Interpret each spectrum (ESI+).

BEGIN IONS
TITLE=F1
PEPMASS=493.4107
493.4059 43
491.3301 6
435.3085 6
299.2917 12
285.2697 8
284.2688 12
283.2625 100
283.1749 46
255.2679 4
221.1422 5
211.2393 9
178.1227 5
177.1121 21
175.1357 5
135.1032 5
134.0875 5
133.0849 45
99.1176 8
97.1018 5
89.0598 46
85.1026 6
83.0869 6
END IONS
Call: Likely formula C27H56O7 ([M+H]+, ion C27H57O7+). Class: Organooxygen compounds. This scan alone may not settle the call. Retention time: 458 s.
Peak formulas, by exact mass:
  97.1018: C7H13+
  99.1176: C7H15+
  255.2679: C17H35O+
  283.1749: C12H27O7+
  493.4059: precursor
Structure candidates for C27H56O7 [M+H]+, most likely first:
  CCCCCCCCCCCCCCCOCCOCCOCCOCCOCCOCCO 0.41
  CC(C)CCCC(C)CCCC(C)CCOCCOCCOCCOCCOCCOCCO 0.03
  none of these 0.56

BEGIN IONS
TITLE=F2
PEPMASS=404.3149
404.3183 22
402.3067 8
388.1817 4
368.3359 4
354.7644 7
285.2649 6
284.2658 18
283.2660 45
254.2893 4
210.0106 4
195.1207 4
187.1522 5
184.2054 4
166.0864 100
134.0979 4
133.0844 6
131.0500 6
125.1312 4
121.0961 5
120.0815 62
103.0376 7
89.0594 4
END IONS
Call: [M+H]+ of C25H41NO3; a weak lead is Phe-C16:0, CCCCCCCCCCCCCCCC(=O)NC(Cc1ccccc1)C(=O)O or something close to it. Class: Carboxylic acids and derivatives. Retention time: 452 s.
Peak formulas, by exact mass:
  120.0815: C8H10N+
  125.1312: C9H17+
  166.0864: C9H12NO2+
  404.3183: precursor
Structure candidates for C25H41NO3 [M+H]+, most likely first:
  Phe-C16:0, CCCCCCCCCCCCCCCC(=O)NC(Cc1ccccc1)C(=O)O 0.54
  none of these 0.46

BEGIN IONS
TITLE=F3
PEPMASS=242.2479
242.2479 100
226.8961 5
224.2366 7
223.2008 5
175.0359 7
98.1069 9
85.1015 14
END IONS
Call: Composition C15H32NO+; not identified further. Retention time: 455 s.

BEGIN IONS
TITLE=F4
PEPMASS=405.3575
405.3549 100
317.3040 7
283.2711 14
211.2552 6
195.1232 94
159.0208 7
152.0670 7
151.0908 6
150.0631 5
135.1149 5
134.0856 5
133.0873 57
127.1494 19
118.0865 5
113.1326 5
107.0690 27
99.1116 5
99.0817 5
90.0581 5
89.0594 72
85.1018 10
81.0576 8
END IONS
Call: Likely formula C23H48O5 ([M+H]+, ion C23H49O5+). This scan alone may not settle the call. Retention time: 461 s.
Peak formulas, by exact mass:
  85.1018: C6H13+
  113.1326: C8H17+
  195.1232: C8H19O5+
  317.3040: C19H41O3+
  405.3549: precursor
Structure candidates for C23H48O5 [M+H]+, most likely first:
  2-[2-[2-(2-pentadecoxyethoxy)ethoxy]ethoxy]ethanol, CCCCCCCCCCCCCCCOCCOCCOCCOCCO 0.30
  1-[2-[2-[2-(2-pentoxyethoxy)ethoxy]ethoxy]ethoxy]decane, CCCCCCCCCCOCCOCCOCCOCCOCCCCC 0.07
  2-[2-[2-(4-tridecoxybutoxy)ethoxy]ethoxy]ethanol, CCCCCCCCCCCCCOCCCCOCCOCCOCCO 0.06
  1-[2-[2-[2-(2-heptoxyethoxy)ethoxy]ethoxy]ethoxy]octane, CCCCCCCCOCCOCCOCCOCCOCCCCCCC 0.04
  none of these 0.53

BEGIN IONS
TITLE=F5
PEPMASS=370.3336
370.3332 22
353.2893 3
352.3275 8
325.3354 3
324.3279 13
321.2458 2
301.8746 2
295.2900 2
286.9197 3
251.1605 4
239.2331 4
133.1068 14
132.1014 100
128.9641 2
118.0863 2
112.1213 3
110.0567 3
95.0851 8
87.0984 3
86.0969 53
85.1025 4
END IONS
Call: Composition C22H44NO3+; not identified further. This scan alone may not settle the call. Retention time: 454 s.
Peak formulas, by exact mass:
  86.0969: C5H12N+
  95.0851: C7H11+
  132.1014: C6H14NO2+
  370.3332: precursor

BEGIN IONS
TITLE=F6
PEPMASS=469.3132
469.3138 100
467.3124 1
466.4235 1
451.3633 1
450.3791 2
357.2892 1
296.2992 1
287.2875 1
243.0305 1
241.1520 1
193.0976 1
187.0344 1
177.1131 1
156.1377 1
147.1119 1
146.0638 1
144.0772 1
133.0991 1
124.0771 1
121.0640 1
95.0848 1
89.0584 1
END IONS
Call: Composition C24H46NaO7+; not identified further. Another ion of the same compound would help confirm this. Retention time: 453 s.

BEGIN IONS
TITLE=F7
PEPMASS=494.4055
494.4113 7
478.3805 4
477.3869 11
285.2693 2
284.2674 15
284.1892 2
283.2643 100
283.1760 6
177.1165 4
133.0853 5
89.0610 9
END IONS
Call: Composition C26H56NO7+; not identified further. Some main peaks are unassigned, so the spectrum may be mixed. Retention time: 456 s.

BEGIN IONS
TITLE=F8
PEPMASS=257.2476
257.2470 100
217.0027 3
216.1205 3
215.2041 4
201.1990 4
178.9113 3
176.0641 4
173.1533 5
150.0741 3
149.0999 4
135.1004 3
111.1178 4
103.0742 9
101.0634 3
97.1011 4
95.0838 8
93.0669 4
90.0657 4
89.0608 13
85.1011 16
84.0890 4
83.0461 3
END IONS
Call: Likely formula C16H32O2 ([M+H]+, ion C16H33O2+). Retention time: 458 s.

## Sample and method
Source: Homo sapiens
Acquired on: maXis impact HD
Run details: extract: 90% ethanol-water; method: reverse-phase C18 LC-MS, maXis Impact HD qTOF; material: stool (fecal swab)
Data set: American Gut Phase 1 - Metabolomics
